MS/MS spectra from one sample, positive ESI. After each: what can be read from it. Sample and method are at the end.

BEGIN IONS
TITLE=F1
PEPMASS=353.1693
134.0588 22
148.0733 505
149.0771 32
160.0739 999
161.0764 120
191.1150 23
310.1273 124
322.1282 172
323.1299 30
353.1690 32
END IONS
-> [M+H]+ of C17H24N2O6; a weak lead is CNCCc1c[nH]c2ccc(OC3OC(CO)C(O)C(O)C3O)cc12 or something close to it. Likely class: Organooxygen compounds. (p = 0.64). RT = 0.4 min.
Structure candidates for C17H24N2O6 [M+H]+, most likely first: 0.64 CNCCc1c[nH]c2ccc(OC3OC(CO)C(O)C(O)C3O)cc12 | 0.03 CNCCc1c[nH]c2cc(OC3OC(CO)C(O)C(O)C3O)ccc12 (in silico) | 0.33 other
Peak formulas, by exact mass: 353.1690: C17H25N2O6+ precursor | 322.1282: C16H20NO6+ (CH5N lost) | 310.1273: C15H20NO6+ (C2H5N lost) | 160.0739: C10H10NO+ | 148.0733: C9H10NO+

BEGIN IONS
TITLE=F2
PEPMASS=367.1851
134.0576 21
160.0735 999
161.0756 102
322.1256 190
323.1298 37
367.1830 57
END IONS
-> [M+H]+ of C18H26N2O6; a weak lead is CN(C)CCc1c[nH]c2ccc(OC3OC(CO)C(O)C(O)C3O)cc12 or something close to it. (p = 0.54). RT = 0.4 min.
Structure candidates for C18H26N2O6 [M+H]+, most likely first: 0.54 CN(C)CCc1c[nH]c2ccc(OC3OC(CO)C(O)C(O)C3O)cc12 | 0.18 CN(C)CCc1c[nH]c2cc(OC3OC(CO)C(O)C(O)C3O)ccc12 | 0.28 other
Peak formulas, by exact mass: 367.1830: C18H27N2O6+ precursor | 322.1256: C16H20NO6+ (C2H7N lost) | 160.0735: C10H10NO+

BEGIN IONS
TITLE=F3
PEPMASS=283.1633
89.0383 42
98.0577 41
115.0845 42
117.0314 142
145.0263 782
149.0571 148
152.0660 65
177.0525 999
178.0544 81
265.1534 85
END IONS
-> Candidate ion formulas, none certain: C14H23N2O4+, score 0.76. Top candidate: [M+H]+ of C14H22N2O4. Under C14H23N2O4+: peaks explained: 265.1534 C14H21N2O3+, 149.0571 C9H9O2+, 145.0263 C9H5O2+, 117.0314 C8H5O+, 115.0845 C5H11N2O+, 98.0577 C5H8NO+, 89.0383 C7H5+. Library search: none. RT = 0.4 min

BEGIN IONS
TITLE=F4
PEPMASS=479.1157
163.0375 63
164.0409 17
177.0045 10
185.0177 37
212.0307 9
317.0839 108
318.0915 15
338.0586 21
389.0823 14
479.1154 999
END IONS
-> [M+Na]+ of C20H24O12; probably apiosylskimmin, O=c1ccc2ccc(OC3OC(COC4OCC(O)(CO)C4O)C(O)C(O)C3O)cc2o1 or a near isomer. Likely class: Coumarins and derivatives. (p = 0.84). RT = 2.1 min.
Structure candidates for C20H24O12 [M+Na]+, most likely first: 0.46 apiosylskimmin, O=c1ccc2ccc(OC3OC(COC4OCC(O)(CO)C4O)C(O)C(O)C3O)cc2o1 | 0.18 O=c1ccc2ccc(OC3OC(CO)C(O)C(O)C3OC3OCC(O)(CO)C3O)cc2o1 | 0.07 O=c1ccc2ccc(OC3OC(COC4OCC(O)C(O)C4O)C(O)C(O)C3O)cc2o1 | 0.29 other
Peak formulas, by exact mass: 479.1154: C20H24NaO12+ precursor | 185.0177: C9H6NaO3+ | 163.0375: C9H7O3+

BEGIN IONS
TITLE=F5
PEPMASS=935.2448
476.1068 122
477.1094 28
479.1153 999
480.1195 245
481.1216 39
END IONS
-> [2M+Na]+ of C20H24O12; a weak lead is apiosylskimmin, O=c1ccc2ccc(OC3OC(COC4OCC(O)(CO)C4O)C(O)C(O)C3O)cc2o1 or something close to it. Another ion of the same compound would help confirm this. (p = 0.67). RT = 2.2 min

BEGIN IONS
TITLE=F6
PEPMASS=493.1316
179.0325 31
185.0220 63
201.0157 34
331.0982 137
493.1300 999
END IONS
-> Tentative composition C21H26NaO12+. (p = 0.53). RT = 2.4 min.
Structure candidates for C21H26O12 [M+Na]+, most likely first: 0.30 CC1OC(OCC2OC(Oc3ccc4ccc(=O)oc4c3)C(O)C(O)C2O)C(O)C(O)C1O | 0.04 CC1OC(OC2C(Oc3ccc4ccc(=O)oc4c3)OC(CO)C(O)C2O)C(O)C(O)C1O | 0.66 other
Peak formulas, by exact mass: 493.1300: C21H26NaO12+ precursor | 179.0325: C9H7O4+

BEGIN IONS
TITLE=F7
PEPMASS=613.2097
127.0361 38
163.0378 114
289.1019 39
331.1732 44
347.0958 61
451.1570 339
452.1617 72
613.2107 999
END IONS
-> Mass differences fit C6H10O5 to 451.1570, C12H20O10 to 289.1019. Candidate ion formulas, none certain: C28H37O15+, score 0.46. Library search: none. RT = 3.3 min

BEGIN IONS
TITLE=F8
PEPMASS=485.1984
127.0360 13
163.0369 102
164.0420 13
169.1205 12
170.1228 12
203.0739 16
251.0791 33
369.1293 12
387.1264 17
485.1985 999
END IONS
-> Ion C21H34NaO11+, likely [M+Na]+ of C21H34O11; structure open. Another ion of the same compound would help confirm this. (p = 0.72). RT = 3.4 min.
Peak formulas, by exact mass: 387.1264: C17H23O10+ (C4H11NaO lost) | 169.1205: C10H17O2+ | 163.0369: C9H7O3+

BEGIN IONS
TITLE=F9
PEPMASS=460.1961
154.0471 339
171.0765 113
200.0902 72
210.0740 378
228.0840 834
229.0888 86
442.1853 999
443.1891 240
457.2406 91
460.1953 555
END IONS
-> Tentative composition C24H30NO8+. (p = 0.69). RT = 3.5 min.
Peak formulas, by exact mass: 460.1953: C24H30NO8+ precursor | 442.1853: C24H28NO7+ (H2O lost) | 228.0840: C10H14NO5+ | 210.0740: C10H12NO4+ | 200.0902: C9H14NO4+ | 171.0765: C12H11O+ | 154.0471: C7H8NO3+

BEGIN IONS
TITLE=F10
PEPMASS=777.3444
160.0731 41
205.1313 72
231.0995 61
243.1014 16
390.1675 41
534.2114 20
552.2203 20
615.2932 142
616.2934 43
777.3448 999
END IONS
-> Mass differences fit C6H10O5 to 615.2932. No formula scored well. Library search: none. RT = 3.7 min

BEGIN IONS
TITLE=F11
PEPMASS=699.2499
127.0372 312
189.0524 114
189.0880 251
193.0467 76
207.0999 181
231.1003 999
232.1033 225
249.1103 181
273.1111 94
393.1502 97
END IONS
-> Tentative composition C32H43O17+. (p = 0.54). RT = 3.7 min.
Peak formulas, by exact mass: 393.1502: C20H25O8+ | 273.1111: C16H17O4+ | 249.1103: C14H17O4+ | 231.1003: C14H15O3+ | 207.0999: C12H15O3+ | 193.0467: C10H9O4+ | 189.0880: C12H13O2+ | 189.0524: C11H9O3+ | 127.0372: C6H7O3+

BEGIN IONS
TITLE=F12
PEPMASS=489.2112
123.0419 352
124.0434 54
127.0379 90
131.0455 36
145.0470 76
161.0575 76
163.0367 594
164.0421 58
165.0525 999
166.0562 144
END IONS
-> Tentative composition C26H33O9+. Another ion of the same compound would help confirm this. (p = 0.87). RT = 3.8 min.
Peak formulas, by exact mass: 165.0525: C9H9O3+ | 163.0367: C9H7O3+ | 161.0575: C10H9O2+ | 145.0470: C6H9O4+ | 127.0379: C6H7O3+ | 123.0419: C7H7O2+

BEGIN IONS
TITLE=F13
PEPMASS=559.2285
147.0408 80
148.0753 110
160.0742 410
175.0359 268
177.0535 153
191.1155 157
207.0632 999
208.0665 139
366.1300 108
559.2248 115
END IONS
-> Ion C28H35N2O10+, likely [M+H]+ of C28H34N2O10; structure open. (p = 0.81). RT = 3.8 min.
Structure candidates for C28H34N2O10 [M+H]+, most likely first: 0.16 CNCCc1c[nH]c2ccc(OC3OC(COC(=O)C=Cc4cc(OC)c(O)c(OC)c4)C(O)C(O)C3O)cc12 (in silico) | 0.84 other
Peak formulas, by exact mass: 559.2248: C28H35N2O10+ precursor | 366.1300: C21H20NO5+ | 207.0632: C11H11O4+ | 191.1155: C11H15N2O+ | 177.0535: C10H9O3+ | 175.0359: C10H7O3+ | 160.0742: C10H10NO+ | 148.0753: C9H10NO+ | 147.0408: C9H7O2+

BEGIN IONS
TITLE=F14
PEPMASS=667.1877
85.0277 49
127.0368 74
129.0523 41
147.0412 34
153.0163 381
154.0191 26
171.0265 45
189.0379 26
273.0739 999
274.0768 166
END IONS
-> [M+H]+ of C30H34O17; probably 6''-O-Malonylnaringin, CC1OC(OC2C(Oc3cc(O)c4c(c3)OC(c3ccc(O)cc3)CC4=O)OC(COC(=O)CC(=O)O)C(O)C2O)C(O)C(O)C1O or a near isomer. Likely class: Flavonoids. (p = 0.72). RT = 4.3 min.
Structure candidates for C30H34O17 [M+H]+, most likely first: 0.72 6''-O-Malonylnaringin, CC1OC(OC2C(Oc3cc(O)c4c(c3)OC(c3ccc(O)cc3)CC4=O)OC(COC(=O)CC(=O)O)C(O)C2O)C(O)C(O)C1O | 0.28 other
Peak formulas, by exact mass: 273.0739: C15H13O5+ | 171.0265: C7H7O5+ | 153.0163: C7H5O4+ | 129.0523: C6H9O3+ | 127.0368: C6H7O3+ | 85.0277: C4H5O2+

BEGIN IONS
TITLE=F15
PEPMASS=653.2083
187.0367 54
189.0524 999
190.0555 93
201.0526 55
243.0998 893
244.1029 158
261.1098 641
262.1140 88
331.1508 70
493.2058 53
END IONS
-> Ion C30H37O16+, likely [M+H]+ of C30H36O16; structure open. (p = 0.85). RT = 4.4 min.
Peak formulas, by exact mass: 493.2058: C25H33O10+ | 331.1508: C19H23O5+ | 261.1098: C15H17O4+ | 243.0998: C15H15O3+ | 201.0526: C12H9O3+ | 189.0524: C11H9O3+ | 187.0367: C11H7O3+

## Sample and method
Source given for the study: food metagenome
Mass spectrometer: maXis
Extract: ethanol
Material: food and beverage
Method: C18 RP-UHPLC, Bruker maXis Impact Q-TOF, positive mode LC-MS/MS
Study: Global Foodomics dataset 3500
Accession: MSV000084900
